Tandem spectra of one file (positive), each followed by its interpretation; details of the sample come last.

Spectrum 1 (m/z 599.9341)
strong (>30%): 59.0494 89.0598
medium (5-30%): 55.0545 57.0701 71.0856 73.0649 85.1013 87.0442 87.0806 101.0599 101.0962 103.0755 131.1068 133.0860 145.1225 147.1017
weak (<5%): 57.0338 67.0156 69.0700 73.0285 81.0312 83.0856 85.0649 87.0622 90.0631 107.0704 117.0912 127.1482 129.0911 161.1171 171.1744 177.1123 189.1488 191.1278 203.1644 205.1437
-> Small ions: 101.0599 C5H9O2+, 89.0598 C4H9O2+, 87.0442 C4H7O2+, 85.1013 C6H13+, 71.0856 C5H11+, 59.0494 C3H7O+, 57.0701 C4H9+, 55.0545 C4H7+. Commonly read as 89.0598 (polyethylene glycol unit), though other structures fit. Formula: undetermined. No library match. tR 20.0 min.

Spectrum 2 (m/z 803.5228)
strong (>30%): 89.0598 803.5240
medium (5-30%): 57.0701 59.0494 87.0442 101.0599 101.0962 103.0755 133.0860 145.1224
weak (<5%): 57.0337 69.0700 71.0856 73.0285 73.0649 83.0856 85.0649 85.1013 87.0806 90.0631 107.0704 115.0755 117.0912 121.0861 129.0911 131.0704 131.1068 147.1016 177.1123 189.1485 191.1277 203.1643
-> Small ions: 89.0598 C4H9O2+, 87.0442 C4H7O2+, 59.0494 C3H7O+, 57.0701 C4H9+. Commonly read as 89.0598 (polyethylene glycol unit), though other structures fit. Formula: undetermined. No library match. tR 20.0 min.

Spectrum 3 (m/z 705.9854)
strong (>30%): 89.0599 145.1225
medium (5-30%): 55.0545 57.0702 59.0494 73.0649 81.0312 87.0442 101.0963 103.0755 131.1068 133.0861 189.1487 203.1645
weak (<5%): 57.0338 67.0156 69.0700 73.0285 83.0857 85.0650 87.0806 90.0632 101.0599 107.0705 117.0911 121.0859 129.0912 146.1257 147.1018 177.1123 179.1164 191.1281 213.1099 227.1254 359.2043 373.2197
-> Small ions: 89.0599 C4H9O2+, 87.0442 C4H7O2+, 59.0494 C3H7O+, 57.0702 C4H9+, 55.0545 C4H7+. Commonly read as 89.0599 (polyethylene glycol unit), though other structures fit. Formula: undetermined. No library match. tR 20.1 min.

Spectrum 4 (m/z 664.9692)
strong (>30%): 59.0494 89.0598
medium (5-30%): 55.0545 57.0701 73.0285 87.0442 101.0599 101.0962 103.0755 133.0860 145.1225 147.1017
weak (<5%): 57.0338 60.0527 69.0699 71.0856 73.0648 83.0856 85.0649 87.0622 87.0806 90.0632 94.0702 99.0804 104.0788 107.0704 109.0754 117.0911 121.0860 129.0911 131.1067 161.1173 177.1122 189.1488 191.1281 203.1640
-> Small ions: 89.0598 C4H9O2+, 87.0442 C4H7O2+, 73.0285 C3H5O2+, 59.0494 C3H7O+, 57.0701 C4H9+, 55.0545 C4H7+. Commonly read as 89.0598 (polyethylene glycol unit), though other structures fit. Formula: undetermined. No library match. tR 20.1 min.

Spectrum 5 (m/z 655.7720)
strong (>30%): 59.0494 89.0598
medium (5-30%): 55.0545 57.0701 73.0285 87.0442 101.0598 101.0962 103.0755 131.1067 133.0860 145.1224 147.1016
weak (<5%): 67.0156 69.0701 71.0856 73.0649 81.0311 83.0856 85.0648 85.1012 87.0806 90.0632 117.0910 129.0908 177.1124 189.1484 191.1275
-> Small ions: 89.0598 C4H9O2+, 87.0442 C4H7O2+, 73.0285 C3H5O2+, 59.0494 C3H7O+, 57.0701 C4H9+, 55.0545 C4H7+. Commonly read as 89.0598 (polyethylene glycol unit), though other structures fit. Formula: undetermined. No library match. tR 20.1 min.

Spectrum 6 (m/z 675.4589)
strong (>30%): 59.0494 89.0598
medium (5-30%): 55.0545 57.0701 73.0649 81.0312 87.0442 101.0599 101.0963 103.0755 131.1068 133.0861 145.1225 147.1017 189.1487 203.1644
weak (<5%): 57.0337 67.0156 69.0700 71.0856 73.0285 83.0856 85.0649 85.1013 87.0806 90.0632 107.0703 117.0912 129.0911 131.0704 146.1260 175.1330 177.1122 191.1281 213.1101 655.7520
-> Small ions: 101.0963 C6H13O+, 101.0599 C5H9O2+, 89.0598 C4H9O2+, 87.0442 C4H7O2+, 59.0494 C3H7O+, 57.0701 C4H9+, 55.0545 C4H7+. Commonly read as 89.0598 (polyethylene glycol unit), though other structures fit. Candidate ion formulas, none certain: C38H63N2O8+, score 0.27. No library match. tR 20.1 min.

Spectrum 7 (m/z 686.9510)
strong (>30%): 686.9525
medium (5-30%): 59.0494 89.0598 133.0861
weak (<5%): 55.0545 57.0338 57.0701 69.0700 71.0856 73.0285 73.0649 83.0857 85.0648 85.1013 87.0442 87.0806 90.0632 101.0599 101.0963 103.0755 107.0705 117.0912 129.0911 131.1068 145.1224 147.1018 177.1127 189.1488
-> Small ions: 89.0598 C4H9O2+, 87.0442 C4H7O2+, 73.0285 C3H5O2+, 59.0494 C3H7O+, 57.0701 C4H9+, 55.0545 C4H7+. Commonly read as 89.0598 (polyethylene glycol unit), though other structures fit. Formula: undetermined. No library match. tR 20.1 min.

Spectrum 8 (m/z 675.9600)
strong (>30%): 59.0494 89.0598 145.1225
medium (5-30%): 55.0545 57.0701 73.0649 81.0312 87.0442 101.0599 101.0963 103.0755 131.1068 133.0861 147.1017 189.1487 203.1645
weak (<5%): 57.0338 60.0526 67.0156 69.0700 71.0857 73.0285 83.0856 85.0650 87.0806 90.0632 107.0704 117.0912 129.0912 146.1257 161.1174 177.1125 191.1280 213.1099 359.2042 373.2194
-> Small ions: 101.0599 C5H9O2+, 89.0598 C4H9O2+, 87.0442 C4H7O2+, 59.0494 C3H7O+, 57.0701 C4H9+, 55.0545 C4H7+. Commonly read as 89.0598 (polyethylene glycol unit), though other structures fit. Formula: undetermined. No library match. tR 20.1 min.

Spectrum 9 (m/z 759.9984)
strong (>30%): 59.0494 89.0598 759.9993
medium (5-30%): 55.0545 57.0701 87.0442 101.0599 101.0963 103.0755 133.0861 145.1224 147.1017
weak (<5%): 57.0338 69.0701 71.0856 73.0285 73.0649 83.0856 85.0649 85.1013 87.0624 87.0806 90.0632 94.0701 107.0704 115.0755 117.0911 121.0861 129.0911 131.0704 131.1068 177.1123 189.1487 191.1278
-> Small ions: 89.0598 C4H9O2+, 87.0442 C4H7O2+, 73.0285 C3H5O2+, 59.0494 C3H7O+, 57.0701 C4H9+, 55.0545 C4H7+. Commonly read as 89.0598 (polyethylene glycol unit), though other structures fit. Formula: undetermined. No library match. tR 20.1 min.

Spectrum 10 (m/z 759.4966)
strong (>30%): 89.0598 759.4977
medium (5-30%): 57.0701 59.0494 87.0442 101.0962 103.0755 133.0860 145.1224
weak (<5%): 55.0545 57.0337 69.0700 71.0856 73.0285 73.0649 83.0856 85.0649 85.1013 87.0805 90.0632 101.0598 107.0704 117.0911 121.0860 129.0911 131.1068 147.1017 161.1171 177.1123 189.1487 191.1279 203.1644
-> Small ions: 89.0598 C4H9O2+, 87.0442 C4H7O2+, 59.0494 C3H7O+, 57.0701 C4H9+, 55.0545 C4H7+. Commonly read as 89.0598 (polyethylene glycol unit), though other structures fit. Formula: undetermined. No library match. tR 20.1 min.

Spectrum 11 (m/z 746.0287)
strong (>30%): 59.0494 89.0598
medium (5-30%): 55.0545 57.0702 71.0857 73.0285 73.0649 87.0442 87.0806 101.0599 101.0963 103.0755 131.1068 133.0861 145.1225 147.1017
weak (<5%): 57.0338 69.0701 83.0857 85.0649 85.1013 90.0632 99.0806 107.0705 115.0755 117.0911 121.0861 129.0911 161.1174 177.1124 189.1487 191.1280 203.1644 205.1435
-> Small ions: 101.0963 C6H13O+, 101.0599 C5H9O2+, 89.0598 C4H9O2+, 87.0806 C5H11O+, 87.0442 C4H7O2+, 73.0285 C3H5O2+, 71.0857 C5H11+, 59.0494 C3H7O+, 57.0702 C4H9+, 55.0545 C4H7+. Commonly read as 89.0598 (polyethylene glycol unit), though other structures fit. Formula: undetermined. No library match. tR 20.1 min.

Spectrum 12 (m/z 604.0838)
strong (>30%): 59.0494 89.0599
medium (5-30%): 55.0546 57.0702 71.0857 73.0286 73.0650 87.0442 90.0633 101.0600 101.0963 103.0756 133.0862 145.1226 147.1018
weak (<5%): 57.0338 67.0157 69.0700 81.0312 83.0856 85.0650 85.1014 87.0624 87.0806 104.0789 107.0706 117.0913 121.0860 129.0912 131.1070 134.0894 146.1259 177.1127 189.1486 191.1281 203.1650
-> Small ions: 145.1226 C8H17O2+, 103.0756 C5H11O2+, 101.0963 C6H13O+, 101.0600 C5H9O2+, 89.0599 C4H9O2+, 87.0442 C4H7O2+, 73.0650 C4H9O+, 73.0286 C3H5O2+, 71.0857 C5H11+, 59.0494 C3H7O+, 57.0702 C4H9+, 55.0546 C4H7+. Commonly read as 89.0599 (polyethylene glycol unit), though other structures fit. Formula: undetermined. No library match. tR 20.1 min.

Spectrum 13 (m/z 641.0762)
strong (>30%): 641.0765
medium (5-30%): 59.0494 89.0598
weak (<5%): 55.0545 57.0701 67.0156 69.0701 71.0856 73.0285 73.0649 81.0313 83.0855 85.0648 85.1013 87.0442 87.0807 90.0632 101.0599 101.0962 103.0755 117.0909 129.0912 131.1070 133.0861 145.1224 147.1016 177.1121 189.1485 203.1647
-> Candidate ion formulas, none certain: C29H21O17+, score 0.74; C27H22NaO17+, score 0.26. The first would be C29H20O17 as [M+H]+. If C29H21O17+: fragment formulas: 101.0599 C5H9O2+, 87.0442 C4H7O2+, 73.0285 C3H5O2+, 69.0701 C5H9+, 59.0494 C3H7O+, 55.0545 C4H7+. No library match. tR 20.1 min.

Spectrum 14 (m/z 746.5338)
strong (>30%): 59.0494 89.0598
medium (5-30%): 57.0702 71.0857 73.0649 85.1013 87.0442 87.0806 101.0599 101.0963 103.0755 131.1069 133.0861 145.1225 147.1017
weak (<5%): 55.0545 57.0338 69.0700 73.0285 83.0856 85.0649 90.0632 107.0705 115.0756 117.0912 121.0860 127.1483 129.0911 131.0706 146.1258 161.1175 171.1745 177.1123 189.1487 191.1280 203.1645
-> Candidate ion formulas, none certain: C40H77NO9P+, score 0.60. The first would be C40H76NO9P as [M+H]+. If C40H77NO9P+: assigned ions: 147.1017 C7H15O3+, 145.1225 C8H17O2+, 131.1069 C7H15O2+, 117.0912 C6H13O2+, 103.0755 C5H11O2+, 101.0963 C6H13O+, 101.0599 C5H9O2+, 87.0806 C5H11O+, 87.0442 C4H7O2+, 85.1013 C6H13+, 73.0649 C4H9O+, 73.0285 C3H5O2+, 71.0857 C5H11+, 59.0494 C3H7O+, 57.0702 C4H9+, 55.0545 C4H7+. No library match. tR 20.1 min.

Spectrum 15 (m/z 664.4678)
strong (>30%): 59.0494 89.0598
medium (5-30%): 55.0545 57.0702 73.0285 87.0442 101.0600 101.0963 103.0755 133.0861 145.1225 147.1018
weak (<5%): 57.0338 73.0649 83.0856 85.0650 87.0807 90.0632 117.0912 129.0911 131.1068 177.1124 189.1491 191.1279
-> Small ions: 101.0963 C6H13O+, 101.0600 C5H9O2+, 89.0598 C4H9O2+, 87.0442 C4H7O2+, 73.0285 C3H5O2+, 59.0494 C3H7O+, 57.0702 C4H9+, 55.0545 C4H7+. Commonly read as 89.0598 (polyethylene glycol unit), though other structures fit. Formula: undetermined. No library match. tR 20.2 min.

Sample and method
Acquired on: Q Exactive HF
Setting: river, Luxembourg monitoring
Extract: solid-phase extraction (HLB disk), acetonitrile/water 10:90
Method: LC-HRMS Q Exactive HF, positive mode
Material: river surface water
Project: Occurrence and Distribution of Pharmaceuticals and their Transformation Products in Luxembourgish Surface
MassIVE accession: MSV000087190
